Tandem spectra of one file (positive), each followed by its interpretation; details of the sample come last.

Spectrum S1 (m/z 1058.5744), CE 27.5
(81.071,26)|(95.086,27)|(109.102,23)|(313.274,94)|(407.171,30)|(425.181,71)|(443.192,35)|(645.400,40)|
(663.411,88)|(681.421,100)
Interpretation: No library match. No confident formula. By mass alone: 109.102 C8H13+, 95.086 C7H11+, 81.071 C6H9+.

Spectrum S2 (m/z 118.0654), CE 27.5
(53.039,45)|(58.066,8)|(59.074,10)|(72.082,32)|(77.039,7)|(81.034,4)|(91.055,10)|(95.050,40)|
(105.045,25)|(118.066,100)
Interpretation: The ion is C8H8N+.

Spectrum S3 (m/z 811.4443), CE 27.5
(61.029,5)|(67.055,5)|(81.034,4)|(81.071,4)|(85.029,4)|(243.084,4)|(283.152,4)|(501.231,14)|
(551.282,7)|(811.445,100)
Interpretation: Ion formula probably C40H68NaO15+. Confidence 0.56.
Peak assignments: m/z 61.029 C2H5O2+; m/z 67.055 C5H7+; m/z 81.034 C5H5O+; m/z 81.071 C6H9+; m/z 85.029 C4H5O2+; m/z 243.084 C9H16NaO6+; m/z 283.152 C13H24NaO5+; m/z 501.231 C22H38NaO11+; m/z 551.282 C27H44NaO10+; m/z 811.445 C40H68NaO15+ precursor

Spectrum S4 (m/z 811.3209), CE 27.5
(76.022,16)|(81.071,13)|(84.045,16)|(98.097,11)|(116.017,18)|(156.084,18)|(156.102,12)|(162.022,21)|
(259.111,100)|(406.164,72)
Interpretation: Possibly a dimer of the ion at 406.164. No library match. No confident formula. By mass alone: 98.097 C6H12N+, 84.045 C4H6NO+, 81.071 C6H9+. Possible markers: 84.045 (glutamate or glutamine fragment).

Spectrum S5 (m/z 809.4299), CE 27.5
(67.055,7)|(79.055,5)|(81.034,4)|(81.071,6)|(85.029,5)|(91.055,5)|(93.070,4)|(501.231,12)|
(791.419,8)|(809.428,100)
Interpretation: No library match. No confident formula. Neutral losses: H2O to 791.419. By mass alone: 93.070 C7H9+, 91.055 C7H7+, 85.029 C4H5O2+, 81.071 C6H9+, 81.034 C5H5O+, 79.055 C6H7+. Possible markers: 91.055 (benzyl or tropylium).

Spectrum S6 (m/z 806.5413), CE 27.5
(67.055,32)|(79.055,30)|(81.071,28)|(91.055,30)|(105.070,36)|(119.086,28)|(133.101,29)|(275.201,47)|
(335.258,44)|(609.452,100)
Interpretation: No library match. No confident formula. By mass alone: 133.101 C10H13+, 119.086 C9H11+, 105.070 C8H9+, 91.055 C7H7+, 81.071 C6H9+, 79.055 C6H7+. Possible markers: 91.055 (benzyl or tropylium).

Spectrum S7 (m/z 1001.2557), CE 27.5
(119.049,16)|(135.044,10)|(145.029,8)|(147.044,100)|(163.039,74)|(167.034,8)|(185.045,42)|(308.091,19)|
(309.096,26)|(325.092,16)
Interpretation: Ion formula probably C46H49O25+. Confidence 0.74.
Peak assignments: m/z 119.049 C8H7O+; m/z 135.044 C8H7O2+; m/z 145.029 C9H5O2+; m/z 147.044 C9H7O2+; m/z 163.039 C9H7O3+; m/z 167.034 C8H7O4+; m/z 185.045 C8H9O5+; m/z 309.096 C15H17O7+; m/z 325.092 C15H17O8+

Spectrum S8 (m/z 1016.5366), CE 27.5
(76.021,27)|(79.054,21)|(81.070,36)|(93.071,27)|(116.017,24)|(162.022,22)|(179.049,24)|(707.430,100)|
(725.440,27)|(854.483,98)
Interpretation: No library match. No confident formula. Neutral losses: C6H10O5 to 854.483. By mass alone: 93.071 C7H9+, 81.070 C6H9+, 79.054 C6H7+.

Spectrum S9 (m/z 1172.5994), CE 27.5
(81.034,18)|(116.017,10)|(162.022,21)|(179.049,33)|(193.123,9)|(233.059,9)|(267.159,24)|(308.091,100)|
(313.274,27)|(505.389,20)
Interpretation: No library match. No confident formula. By mass alone: 81.034 C5H5O+.

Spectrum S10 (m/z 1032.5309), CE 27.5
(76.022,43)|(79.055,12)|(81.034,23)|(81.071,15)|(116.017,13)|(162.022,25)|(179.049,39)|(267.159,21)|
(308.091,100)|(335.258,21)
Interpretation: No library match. No confident formula. By mass alone: 81.071 C6H9+, 81.034 C5H5O+, 79.055 C6H7+.

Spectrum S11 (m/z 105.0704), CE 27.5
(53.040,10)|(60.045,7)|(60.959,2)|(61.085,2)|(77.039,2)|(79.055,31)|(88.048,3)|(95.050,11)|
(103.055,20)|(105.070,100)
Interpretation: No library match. No confident formula. By mass alone: 103.055 C8H7+, 79.055 C6H7+, 77.039 C6H5+.

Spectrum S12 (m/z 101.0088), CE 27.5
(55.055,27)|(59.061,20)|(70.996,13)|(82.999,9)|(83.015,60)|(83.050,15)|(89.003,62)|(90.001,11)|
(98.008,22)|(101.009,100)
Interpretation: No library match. No confident formula. Neutral losses: H2O to 82.999.

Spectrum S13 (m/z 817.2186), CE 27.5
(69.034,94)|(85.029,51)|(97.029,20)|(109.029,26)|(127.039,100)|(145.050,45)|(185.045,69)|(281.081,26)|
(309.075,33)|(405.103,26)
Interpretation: Likely formula C38H40O20 ([M+H]+, ion C38H41O20+). Confidence 0.78.
Peak assignments: m/z 69.034 C4H5O+; m/z 85.029 C4H5O2+; m/z 97.029 C5H5O2+; m/z 109.029 C6H5O2+; m/z 127.039 C6H7O3+; m/z 145.050 C6H9O4+; m/z 185.045 C8H9O5+; m/z 281.081 C17H13O4+; m/z 309.075 C18H13O5+; m/z 405.103 C16H21O12+

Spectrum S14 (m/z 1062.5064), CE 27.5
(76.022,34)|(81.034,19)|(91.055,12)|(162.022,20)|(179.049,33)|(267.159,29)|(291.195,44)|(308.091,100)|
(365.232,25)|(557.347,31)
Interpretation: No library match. No confident formula. By mass alone: 91.055 C7H7+, 81.034 C5H5O+.

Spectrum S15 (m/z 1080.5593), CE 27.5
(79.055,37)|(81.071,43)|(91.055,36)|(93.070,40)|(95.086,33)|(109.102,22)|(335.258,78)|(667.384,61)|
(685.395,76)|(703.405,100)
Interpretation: Likely formula C51H82O23 ([M+NH4]+, ion C51H86NO23+). Confidence 0.79.
Peak assignments: m/z 79.055 C6H7+; m/z 81.071 C6H9+; m/z 91.055 C7H7+; m/z 93.070 C7H9+; m/z 95.086 C7H11+; m/z 109.102 C8H13+; m/z 335.258 C21H35O3+; m/z 703.405 C39H59O11+

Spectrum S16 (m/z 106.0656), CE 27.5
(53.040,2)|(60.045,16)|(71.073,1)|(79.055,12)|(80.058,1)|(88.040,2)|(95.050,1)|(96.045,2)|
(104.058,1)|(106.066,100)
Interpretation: Ion formula probably C7H8N+.

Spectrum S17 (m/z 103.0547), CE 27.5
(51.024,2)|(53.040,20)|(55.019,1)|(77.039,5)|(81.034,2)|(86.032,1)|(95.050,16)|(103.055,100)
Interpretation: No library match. No confident formula. By mass alone: 77.039 C6H5+, 51.024 C4H3+.

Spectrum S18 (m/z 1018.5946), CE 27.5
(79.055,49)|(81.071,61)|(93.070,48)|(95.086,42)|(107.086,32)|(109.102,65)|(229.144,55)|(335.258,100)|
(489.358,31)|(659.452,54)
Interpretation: Ion formula probably C51H88NO19+. Confidence 0.63.
Peak assignments: m/z 79.055 C6H7+; m/z 81.071 C6H9+; m/z 93.070 C7H9+; m/z 95.086 C7H11+; m/z 107.086 C8H11+; m/z 109.102 C8H13+; m/z 229.144 C12H21O4+; m/z 335.258 C21H35O3+; m/z 489.358 C30H49O5+; m/z 659.452 C39H63O8+

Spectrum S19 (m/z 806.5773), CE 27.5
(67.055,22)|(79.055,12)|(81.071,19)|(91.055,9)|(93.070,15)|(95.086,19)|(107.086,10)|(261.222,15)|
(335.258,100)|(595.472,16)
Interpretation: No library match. No confident formula. By mass alone: 107.086 C8H11+, 95.086 C7H11+, 93.070 C7H9+, 91.055 C7H7+, 81.071 C6H9+, 79.055 C6H7+.

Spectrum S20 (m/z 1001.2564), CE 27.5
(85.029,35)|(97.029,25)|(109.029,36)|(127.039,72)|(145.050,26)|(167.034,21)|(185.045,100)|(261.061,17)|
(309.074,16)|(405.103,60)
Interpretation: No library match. No confident formula. By mass alone: 127.039 C6H7O3+, 109.029 C6H5O2+, 97.029 C5H5O2+, 85.029 C4H5O2+.

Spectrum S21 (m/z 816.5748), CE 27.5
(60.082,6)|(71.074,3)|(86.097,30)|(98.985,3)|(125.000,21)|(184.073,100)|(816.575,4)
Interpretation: Ion formula probably C44H83NO10P+. Likely class: Glycerophospholipids. Confidence 0.81.
Peak assignments: m/z 60.082 C3H10N+; m/z 86.097 C5H12N+; m/z 125.000 C2H6O4P+; m/z 184.073 C5H15NO4P+; m/z 816.575 C44H83NO10P+ precursor

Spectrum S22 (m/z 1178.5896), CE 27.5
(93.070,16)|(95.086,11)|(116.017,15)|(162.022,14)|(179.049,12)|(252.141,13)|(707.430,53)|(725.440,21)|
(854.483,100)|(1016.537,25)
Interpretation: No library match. No confident formula. Neutral losses: C6H10O5 to 1016.537, C12H20O10 to 854.483. By mass alone: 95.086 C7H11+, 93.070 C7H9+.

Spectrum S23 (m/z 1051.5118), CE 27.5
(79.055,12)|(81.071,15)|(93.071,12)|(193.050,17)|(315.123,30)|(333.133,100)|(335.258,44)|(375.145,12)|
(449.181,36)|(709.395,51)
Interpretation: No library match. No confident formula. By mass alone: 93.071 C7H9+, 81.071 C6H9+, 79.055 C6H7+.

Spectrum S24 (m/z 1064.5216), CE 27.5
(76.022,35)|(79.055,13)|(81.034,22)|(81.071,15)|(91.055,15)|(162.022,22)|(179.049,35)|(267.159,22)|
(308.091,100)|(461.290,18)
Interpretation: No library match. No confident formula. By mass alone: 91.055 C7H7+, 81.071 C6H9+, 81.034 C5H5O+, 79.055 C6H7+.

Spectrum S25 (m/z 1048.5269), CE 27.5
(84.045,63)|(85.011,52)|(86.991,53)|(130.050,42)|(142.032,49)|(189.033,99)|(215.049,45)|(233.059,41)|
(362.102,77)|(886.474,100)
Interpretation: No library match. No confident formula. Neutral losses: C6H10O5 to 886.474. By mass alone: 130.050 C5H8NO3+, 84.045 C4H6NO+. Possible markers: 84.045 (glutamate or glutamine fragment).

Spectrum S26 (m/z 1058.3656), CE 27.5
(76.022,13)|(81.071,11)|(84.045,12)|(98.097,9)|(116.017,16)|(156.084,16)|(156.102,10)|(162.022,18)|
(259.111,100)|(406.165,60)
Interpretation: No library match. No confident formula. By mass alone: 98.097 C6H12N+, 84.045 C4H6NO+, 81.071 C6H9+.

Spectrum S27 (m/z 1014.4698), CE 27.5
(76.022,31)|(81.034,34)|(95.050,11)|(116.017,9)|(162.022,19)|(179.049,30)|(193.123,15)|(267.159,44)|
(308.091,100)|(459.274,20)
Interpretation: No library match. No confident formula. By mass alone: 95.050 C6H7O+, 81.034 C5H5O+.

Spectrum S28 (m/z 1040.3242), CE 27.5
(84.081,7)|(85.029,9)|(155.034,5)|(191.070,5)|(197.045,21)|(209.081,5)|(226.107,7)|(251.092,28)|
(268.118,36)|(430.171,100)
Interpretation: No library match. No confident formula. By mass alone: 85.029 C4H5O2+, 84.081 C5H10N+.

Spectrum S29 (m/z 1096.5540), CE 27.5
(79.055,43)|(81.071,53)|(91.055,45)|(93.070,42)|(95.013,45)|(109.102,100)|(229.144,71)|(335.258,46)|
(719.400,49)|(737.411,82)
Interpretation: Likely formula C51H82O24 ([M+NH4]+, ion C51H86NO24+). Confidence 0.73.
Peak assignments: m/z 79.055 C6H7+; m/z 81.071 C6H9+; m/z 91.055 C7H7+; m/z 93.070 C7H9+; m/z 95.013 C5H3O2+; m/z 109.102 C8H13+; m/z 229.144 C12H21O4+; m/z 335.258 C21H35O3+; m/z 719.400 C39H59O12+; m/z 737.411 C39H61O13+

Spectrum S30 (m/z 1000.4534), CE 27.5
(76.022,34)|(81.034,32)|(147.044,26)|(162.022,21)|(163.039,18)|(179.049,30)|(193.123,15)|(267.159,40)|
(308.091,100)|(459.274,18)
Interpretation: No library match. No confident formula. By mass alone: 81.034 C5H5O+.

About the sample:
Species named by the depositors: Pleuropterus multiflorus
Instrument: Q Exactive
Title: Reference metabolome of Pleuropterus multiflorus, several tissues, redundant spectra removed
